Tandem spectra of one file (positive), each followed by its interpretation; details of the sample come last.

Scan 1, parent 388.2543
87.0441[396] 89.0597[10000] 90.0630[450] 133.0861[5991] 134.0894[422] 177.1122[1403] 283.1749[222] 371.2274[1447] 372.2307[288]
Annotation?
Likely Octaethylene glycol, OCCOCCOCCOCCOCCOCCOCCOCCO (C16H34O9, [M+NH4]+). Likely class: Organooxygen compounds. RT = 2.4 min.
Chance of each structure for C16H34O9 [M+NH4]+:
Octaethylene glycol, OCCOCCOCCOCCOCCOCCOCCOCCO: 75%
something else: 25%
Peaks:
89.0597 C4H9O2+ (*CCOCCO)
133.0861 C6H13O3+ (*CCOCCOCCO)
177.1122 C8H17O4+ (*CCOCCOCCOCCO)
371.2274 C16H35O9+ (NH3 lost)

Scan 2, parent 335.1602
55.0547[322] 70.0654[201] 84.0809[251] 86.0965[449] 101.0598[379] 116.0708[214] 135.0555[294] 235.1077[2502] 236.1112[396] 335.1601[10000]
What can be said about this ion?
Tentative composition C17H23N2O5+. Another ion of the same compound would help confirm this. RT = 2.4 min.
Peaks:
55.0547 C4H7+
70.0654 C4H8N+
84.0809 C5H10N+
86.0965 C5H12N+
101.0598 C5H9O2+
116.0708 C5H10NO2+
135.0555 C7H7N2O+
235.1077 C12H15N2O3+ (C5H8O2 lost)
335.1601 precursor

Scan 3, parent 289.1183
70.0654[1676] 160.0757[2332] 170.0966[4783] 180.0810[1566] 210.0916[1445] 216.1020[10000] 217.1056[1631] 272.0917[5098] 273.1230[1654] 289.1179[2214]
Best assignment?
Tentatively O=C(O)CCC1NC(C(=O)O)Cc2c1[nH]c1ccccc21 (C15H16N2O4, [M+H]+). Likely class: Harmala alkaloids. RT = 2.4 min.
Chance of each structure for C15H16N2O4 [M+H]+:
O=C(O)CCC1NC(C(=O)O)Cc2c1[nH]c1ccccc21: 55%
O=C(O)CCC1(C(=O)O)NCCc2c1[nH]c1ccccc21: 4%
something else: 41%
Peaks:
70.0654 C4H8N+
160.0757 C10H10NO+ (C5H7NO3 lost)
170.0966 C12H12N+ (C3H5NO4 lost)
180.0810 C13H10N+ (C2H7NO4 lost)
210.0916 C14H12NO+ (CH5NO3 lost)
216.1020 C13H14NO2+ (C2H3NO2 lost)
272.0917 C15H14NO4+ (NH3 lost)
289.1179 precursor

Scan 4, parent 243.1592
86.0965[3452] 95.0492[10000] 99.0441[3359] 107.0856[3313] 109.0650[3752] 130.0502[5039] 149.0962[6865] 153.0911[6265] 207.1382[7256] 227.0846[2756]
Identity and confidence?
Mass differences fit 2 H2O to 207.1382. Small ions: 153.0911 C9H13O2+, 109.0650 C7H9O+, 107.0856 C8H11+, 99.0441 C5H7O2+, 95.0492 C6H7O+, 86.0965 C5H12N+. Commonly read as 86.0965 (leucine or isoleucine immonium), though other structures fit. RT = 2.4 min

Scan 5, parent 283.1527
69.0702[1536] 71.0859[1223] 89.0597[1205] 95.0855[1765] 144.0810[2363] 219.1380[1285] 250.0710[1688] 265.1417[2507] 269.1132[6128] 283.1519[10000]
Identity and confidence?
Mass differences fit H2O to 265.1417, CH2O2 + H2O to 219.1380. Small ions: 144.0810 C10H10N+, 95.0855 C7H11+, 89.0597 C4H9O2+, 71.0859 C5H11+, 69.0702 C5H9+. Commonly read as 89.0597 (polyethylene glycol unit), though other structures fit. RT = 2.4 min

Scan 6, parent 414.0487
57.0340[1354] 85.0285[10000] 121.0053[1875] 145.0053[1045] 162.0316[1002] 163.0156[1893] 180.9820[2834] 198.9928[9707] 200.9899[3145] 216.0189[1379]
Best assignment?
[M+NH4]+ of C12H19Cl3O8; probably Sucralose, OCC1OC(OC2(CCl)OC(CCl)C(O)C2O)C(O)C(O)C1Cl or a near isomer. RT = 2.4 min.
Chance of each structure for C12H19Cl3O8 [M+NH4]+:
Sucralose, OCC1OC(OC2(CCl)OC(CCl)C(O)C2O)C(O)C(O)C1Cl: 46%
OCC1OC(CCl)(OC2OC(CCl)C(Cl)C(O)C2O)C(O)C1O: 8%
OC1C(CCl)OC(OC2(CCl)OC(CCl)C(O)C2O)C(O)C1O: 6%
OCC1(OC2OC(CCl)C(Cl)C(O)C2O)OC(CCl)C(O)C1O: 5%
something else: 35%
Peaks:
57.0340 C3H5O+
85.0285 C4H5O2+
121.0053 C4H6ClO2+
145.0053 C6H6ClO2+
162.0316 C6H9ClNO2+
163.0156 C6H8ClO3+
180.9820 C6H7Cl2O2+
198.9928 C6H9Cl2O3+
216.0189 C6H12Cl2NO3+ (C6H11ClO5 lost)

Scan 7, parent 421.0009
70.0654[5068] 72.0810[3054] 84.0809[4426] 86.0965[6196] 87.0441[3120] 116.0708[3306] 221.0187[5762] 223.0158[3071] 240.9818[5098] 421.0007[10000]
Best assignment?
Small ions: 116.0708 C5H10NO2+, 87.0441 C4H7O2+, 86.0965 C5H12N+, 84.0809 C5H10N+, 72.0810 C4H10N+, 70.0654 C4H8N+. Commonly read as 86.0965 (leucine or isoleucine immonium), 84.0809 (lysine or pipecolate immonium), 70.0654 (proline immonium), though other structures fit. RT = 2.4 min

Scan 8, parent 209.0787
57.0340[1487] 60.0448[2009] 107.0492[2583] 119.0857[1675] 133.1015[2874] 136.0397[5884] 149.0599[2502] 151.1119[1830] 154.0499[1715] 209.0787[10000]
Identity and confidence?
Tentative composition C9H14NaO4+. Another ion of the same compound would help confirm this. RT = 2.5 min

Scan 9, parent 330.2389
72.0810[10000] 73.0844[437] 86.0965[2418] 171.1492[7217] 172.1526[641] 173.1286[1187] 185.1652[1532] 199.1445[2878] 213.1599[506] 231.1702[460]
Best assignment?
C16H32N3O4+; most likely C16H31N3O4 as [M+H]+. No structure assigned. RT = 2.5 min.
Chance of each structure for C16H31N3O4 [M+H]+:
Val-Val-Leu, CC(C)CC(NC(=O)C(NC(=O)C(N)C(C)C)C(C)C)C(=O)O: 29%
Val-Val-Ile, CCC(C)C(NC(=O)C(NC(=O)C(N)C(C)C)C(C)C)C(=O)O: 18%
something else: 53%
Peaks:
72.0810 C4H10N+
86.0965 C5H12N+
171.1492 C9H19N2O+ (C7H13NO3 lost)
173.1286 C8H17N2O2+ (C8H15NO2 lost)
185.1652 C10H21N2O+ (C6H11NO3 lost)
199.1445 C10H19N2O2+ (C6H13NO2 lost)
213.1599 C11H21N2O2+ (C5H11NO2 lost)
231.1702 C11H23N2O3+ (C5H9NO lost)

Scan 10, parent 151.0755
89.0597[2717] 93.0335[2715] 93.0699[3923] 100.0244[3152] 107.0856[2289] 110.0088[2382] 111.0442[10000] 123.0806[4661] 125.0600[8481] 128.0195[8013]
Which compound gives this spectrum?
Tentative composition C9H11O2+. RT = 2.5 min.
Peaks:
93.0335 C6H5O+ (C3H6O lost)
93.0699 C7H9+ (C2H2O2 lost)
107.0856 C8H11+ (CO2 lost)
111.0442 C6H7O2+ (C3H4 lost)
123.0806 C8H11O+ (CO lost)
125.0600 C7H9O2+ (C2H2 lost)

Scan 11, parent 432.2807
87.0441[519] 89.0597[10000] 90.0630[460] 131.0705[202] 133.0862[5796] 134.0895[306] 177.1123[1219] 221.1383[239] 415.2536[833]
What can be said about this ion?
Likely Nonaethylene glycol, OCCOCCOCCOCCOCCOCCOCCOCCOCCO (C18H38O10, [M+NH4]+). Likely class: Organooxygen compounds. RT = 2.5 min.
Chance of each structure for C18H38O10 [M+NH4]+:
Nonaethylene glycol, OCCOCCOCCOCCOCCOCCOCCOCCOCCO: 88%
something else: 12%
Peaks:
87.0441 C4H7O2+
89.0597 C4H9O2+ (*CCOCCO)
133.0862 C6H13O3+ (*CCOCCOCCO)
177.1123 C8H17O4+ (*CCOCCOCCOCCO)
415.2536 C18H39O10+ (NH3 lost)

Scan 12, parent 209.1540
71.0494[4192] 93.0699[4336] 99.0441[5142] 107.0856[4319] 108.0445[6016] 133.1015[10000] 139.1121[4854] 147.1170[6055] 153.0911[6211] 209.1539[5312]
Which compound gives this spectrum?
Mass differences fit C4H8 to 153.0911. Small ions: 153.0911 C9H13O2+, 147.1170 C11H15+, 139.1121 C9H15O+, 133.1015 C10H13+, 107.0856 C8H11+, 99.0441 C5H7O2+, 93.0699 C7H9+, 71.0494 C4H7O+. RT = 2.6 min

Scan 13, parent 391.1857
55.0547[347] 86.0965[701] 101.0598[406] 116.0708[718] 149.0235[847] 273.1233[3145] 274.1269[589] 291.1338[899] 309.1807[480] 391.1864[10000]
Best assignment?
Small ions: 116.0708 C5H10NO2+, 101.0598 C5H9O2+, 86.0965 C5H12N+, 55.0547 C4H7+. Commonly read as 86.0965 (leucine or isoleucine immonium), though other structures fit. Ranked ion formulas (unconfirmed): C20H27N2O6+ 0.17. RT = 2.6 min

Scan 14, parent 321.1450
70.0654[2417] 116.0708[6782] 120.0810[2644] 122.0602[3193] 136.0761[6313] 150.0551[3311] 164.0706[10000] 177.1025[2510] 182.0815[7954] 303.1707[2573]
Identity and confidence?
Tentative composition C16H21N2O5+. This spectrum alone may not be enough to confirm it. RT = 2.6 min.
Peaks:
70.0654 C4H8N+
116.0708 C5H10NO2+
120.0810 C8H10N+
122.0602 C7H8NO+ (C9H13NO4 lost)
136.0761 C8H10NO+ (C8H11NO4 lost)
150.0551 C8H8NO2+ (C8H13NO3 lost)
164.0706 C9H10NO2+ (C7H11NO3 lost)
177.1025 C10H13N2O+ (C6H8O4 lost)
182.0815 C9H12NO3+ (C7H9NO2 lost)

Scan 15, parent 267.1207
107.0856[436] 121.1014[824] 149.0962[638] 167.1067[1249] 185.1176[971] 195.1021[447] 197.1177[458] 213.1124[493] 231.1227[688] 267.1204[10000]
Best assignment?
C12H20NaO5+; most likely C12H20O5 as [M+Na]+. No structure assigned. RT = 2.6 min.
Peaks:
107.0856 C8H11+ (C4H9NaO5 lost)
121.1014 C9H13+ (C3H7NaO5 lost)
149.0962 C10H13O+ (C2H7NaO4 lost)
167.1067 C10H15O2+ (C2H5NaO3 lost)
185.1176 C10H17O3+ (C2H3NaO2 lost)
195.1021 C11H15O3+ (CH5NaO2 lost)
197.1177 C11H17O3+ (CH3NaO2 lost)
213.1124 C11H17O4+ (CH3NaO lost)
231.1227 C11H19O5+ (CHNa lost)
267.1204 precursor

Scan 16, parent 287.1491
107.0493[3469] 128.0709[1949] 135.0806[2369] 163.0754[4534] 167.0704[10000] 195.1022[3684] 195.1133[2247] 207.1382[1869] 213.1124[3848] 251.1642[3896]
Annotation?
Small ions: 135.0806 C9H11O+, 128.0709 C6H10NO2+, 107.0493 C7H7O+. RT = 2.6 min

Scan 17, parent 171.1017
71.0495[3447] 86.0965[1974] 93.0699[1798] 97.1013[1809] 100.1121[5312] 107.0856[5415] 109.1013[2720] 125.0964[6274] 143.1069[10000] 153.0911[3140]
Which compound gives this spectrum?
Mass differences fit H2O to 153.0911, CO to 143.1069, CH2O2 to 125.0964, CH2O2 + H2O to 107.0856. Small ions: 153.0911 C9H13O2+, 143.1069 C8H15O2+, 125.0964 C8H13O+, 109.1013 C8H13+, 107.0856 C8H11+, 97.1013 C7H13+, 93.0699 C7H9+, 71.0495 C4H7O+. RT = 2.6 min

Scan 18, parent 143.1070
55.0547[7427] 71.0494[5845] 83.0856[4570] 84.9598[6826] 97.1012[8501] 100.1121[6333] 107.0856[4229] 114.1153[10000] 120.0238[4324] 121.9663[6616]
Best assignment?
Mass differences fit 2 H2O to 107.0856, CH2O2 to 97.1012, C2H4O2 to 83.0856. Small ions: 97.1012 C7H13+, 83.0856 C6H11+, 71.0494 C4H7O+, 55.0547 C4H7+. RT = 2.7 min

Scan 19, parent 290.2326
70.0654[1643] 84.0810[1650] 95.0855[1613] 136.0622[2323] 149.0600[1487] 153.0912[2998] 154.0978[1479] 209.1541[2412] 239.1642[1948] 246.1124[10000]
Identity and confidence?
Tentative composition C15H32NO4+. RT = 2.7 min

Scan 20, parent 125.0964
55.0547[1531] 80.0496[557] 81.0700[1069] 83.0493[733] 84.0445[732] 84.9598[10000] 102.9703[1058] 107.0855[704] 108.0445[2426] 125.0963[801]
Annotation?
C8H13O+; most likely C8H12O as [M+H]+. No structure assigned. Some main peaks are unassigned, so the spectrum may be mixed. RT = 2.7 min

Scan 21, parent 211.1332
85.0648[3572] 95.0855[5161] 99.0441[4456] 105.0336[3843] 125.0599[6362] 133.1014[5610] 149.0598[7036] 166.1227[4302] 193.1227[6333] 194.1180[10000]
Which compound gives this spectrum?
C12H19O3+; most likely C12H18O3 as [M+H]+. No structure assigned. RT = 2.7 min.
Chance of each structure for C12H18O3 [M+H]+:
Jasmonic acid, CCC=CCC1C(=O)CCC1CC(=O)O: 17%
something else: 83%
Peaks:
85.0648 C5H9O+ (C7H10O2 lost)
95.0855 C7H11+ (C5H8O3 lost)
99.0441 C5H7O2+ (C7H12O lost)
105.0336 C7H5O+ (C5H14O2 lost)
125.0599 C7H9O2+ (C5H10O lost)
133.1014 C10H13+ (C2H6O3 lost)
149.0598 C9H9O2+ (C3H10O lost)
193.1227 C12H17O2+ (H2O lost)

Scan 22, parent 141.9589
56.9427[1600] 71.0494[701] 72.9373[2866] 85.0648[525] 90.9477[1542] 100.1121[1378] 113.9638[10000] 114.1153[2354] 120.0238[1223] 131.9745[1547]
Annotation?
Likely inorganic or metal-containing ion. RT = 2.7 min

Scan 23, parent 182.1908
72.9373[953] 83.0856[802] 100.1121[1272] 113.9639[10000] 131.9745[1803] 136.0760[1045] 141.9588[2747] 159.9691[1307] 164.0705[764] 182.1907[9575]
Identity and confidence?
Tentative composition C12H24N+. Some main peaks are unassigned, so the spectrum may be mixed. RT = 2.8 min

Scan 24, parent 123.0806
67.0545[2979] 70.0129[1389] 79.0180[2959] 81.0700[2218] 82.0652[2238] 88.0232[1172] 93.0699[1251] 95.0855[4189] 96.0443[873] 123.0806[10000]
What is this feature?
C8H11O+; most likely C8H10O as [M+H]+. No structure assigned. RT = 2.8 min.
Peaks:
67.0545 C5H7+ (C3H4O lost)
79.0180 C5H3O+ (C3H8 lost)
81.0700 C6H9+ (C2H2O lost)
93.0699 C7H9+ (CH2O lost)
95.0855 C7H11+ (CO lost)
123.0806 precursor

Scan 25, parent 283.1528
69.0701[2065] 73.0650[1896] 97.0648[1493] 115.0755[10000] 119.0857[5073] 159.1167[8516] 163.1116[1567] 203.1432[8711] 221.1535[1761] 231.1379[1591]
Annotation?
C15H23O5+; most likely C15H22O5 as [M+H]+. No structure assigned. RT = 2.8 min.
Chance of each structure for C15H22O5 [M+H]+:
artemisinin, CC1CCC2C(C)C(=O)OC3OC4(C)CCC1C32OO4: 28%
CC1CCC2C(C)C(=O)OC23C2OOC(C)(CCC13)O2: 15%
CCC12CCC3C(C)CCC4CC(=O)OC(O1)C43OO2: 4%
something else: 53%
Peaks:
69.0701 C5H9+
73.0650 C4H9O+
97.0648 C6H9O+ (C9H14O4 lost)
115.0755 C6H11O2+ (C9H12O3 lost)
119.0857 C9H11+ (C6H12O5 lost)
159.1167 C12H15+ (C3H8O5 lost)
163.1116 C11H15O+ (C4H8O4 lost)
203.1432 C14H19O+ (CH4O4 lost)
221.1535 C14H21O2+ (CH2O3 lost)

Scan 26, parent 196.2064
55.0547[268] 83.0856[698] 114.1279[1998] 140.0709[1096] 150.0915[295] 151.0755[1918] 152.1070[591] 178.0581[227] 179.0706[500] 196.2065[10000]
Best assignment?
Tentatively N,N-Dicyclohexylmethylamine, CN(C1CCCCC1)C1CCCCC1 (C13H25N, [M+H]+). RT = 2.8 min

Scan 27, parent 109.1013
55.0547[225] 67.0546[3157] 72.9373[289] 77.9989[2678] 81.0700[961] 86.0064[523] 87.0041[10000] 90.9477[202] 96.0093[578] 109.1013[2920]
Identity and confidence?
The ion is C8H13+. This scan alone may not settle the call. Some main peaks are unassigned, so the spectrum may be mixed. RT = 2.9 min

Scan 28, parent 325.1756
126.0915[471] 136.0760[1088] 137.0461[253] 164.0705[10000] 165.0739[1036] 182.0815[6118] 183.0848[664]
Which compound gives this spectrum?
Tentative composition C16H25N2O5+. Another ion of the same compound would help confirm this. RT = 2.9 min.
Peaks:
126.0915 C7H12NO+ (C9H13NO4 lost)
136.0760 C8H10NO+ (C8H15NO4 lost)
164.0705 C9H10NO2+ (C7H15NO3 lost)
182.0815 C9H12NO3+ (C7H13NO2 lost)

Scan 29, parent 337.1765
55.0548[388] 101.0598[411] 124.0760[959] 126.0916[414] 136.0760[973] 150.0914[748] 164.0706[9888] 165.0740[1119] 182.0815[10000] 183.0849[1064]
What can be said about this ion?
C17H25N2O5+; most likely C17H24N2O5 as [M+H]+. No structure assigned. This scan alone may not settle the call. RT = 2.9 min.
Peaks:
101.0598 C5H9O2+
124.0760 C7H10NO+
126.0916 C7H12NO+
136.0760 C8H10NO+
150.0914 C9H12NO+ (C8H13NO4 lost)
164.0706 C9H10NO2+ (C8H15NO3 lost)
182.0815 C9H12NO3+ (C8H13NO2 lost)

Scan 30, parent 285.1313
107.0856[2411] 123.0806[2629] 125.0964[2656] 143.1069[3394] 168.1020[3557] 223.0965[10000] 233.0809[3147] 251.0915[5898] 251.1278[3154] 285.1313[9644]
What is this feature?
Small ions: 143.1069 C8H15O2+, 125.0964 C8H13O+, 123.0806 C8H11O+, 107.0856 C8H11+. RT = 2.9 min

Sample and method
Organism: Homo sapiens
Acquired on: Q Exactive
Study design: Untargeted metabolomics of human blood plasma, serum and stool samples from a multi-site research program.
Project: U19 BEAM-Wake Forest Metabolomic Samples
Keywords: Serum, Plasma, Fecal
